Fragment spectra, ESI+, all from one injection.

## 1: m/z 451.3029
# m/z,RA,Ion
57.0702,34,C4H9+
67.0547,44,C5H7+
71.0858,145,C5H11+
81.0700,53,C6H9+
93.0699,36,C7H9+
95.0856,97,C7H11+
99.0806,127,C6H11O+
107.0856,101,C8H11+
149.1325,30,C11H17+
173.1180,184,C9H17O3+
230.1253,29,
261.2208,45,C18H29O+
307.2255,48,C17H32NaO3+
451.3029,999,C24H44NaO6+ (precursor)
Result: Likely formula C24H44O6 ([M+Na]+, ion C24H44NaO6+). This scan alone may not settle the call. Estimated probability 0.74. tR 500 s.
Ranked candidates for C24H44O6 [M+Na]+: Sorbitan monooleate, CCCCCCCCC=CCCCCCCCC(=O)OCC(O)C1OCC(O)C1O: 0.26 | not listed: 0.74

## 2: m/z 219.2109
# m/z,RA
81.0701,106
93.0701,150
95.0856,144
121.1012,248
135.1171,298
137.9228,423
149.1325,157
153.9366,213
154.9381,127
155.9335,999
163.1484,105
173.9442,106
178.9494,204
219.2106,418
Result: The ion is C16H27+. Some main peaks are unassigned, so the spectrum may be mixed. tR 500 s.

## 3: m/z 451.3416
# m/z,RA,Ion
67.0547,137,C5H7+
71.0859,470,C5H11+
81.0701,317,C6H9+
93.0700,125,C7H9+
95.0856,289,C7H11+
99.0807,401,C6H11O+
107.0855,130,C8H11+
109.1014,133,C8H13+
121.1010,268,C9H13+
173.1179,999,C9H17O3+
243.2102,132,C18H27+
261.2214,375,C18H29O+
307.2240,84,
335.2587,164,C21H35O3+
Result: Tentative composition C27H47O5+. tR 499 s.

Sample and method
Sample origin: Escherichia coli
Acquired on: Q Exactive
Preparation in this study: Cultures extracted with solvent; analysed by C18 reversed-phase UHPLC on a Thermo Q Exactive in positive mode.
Method: C18 RP-UHPLC positive, Q Exactive
Dataset: cheese cultures - Jan 2018
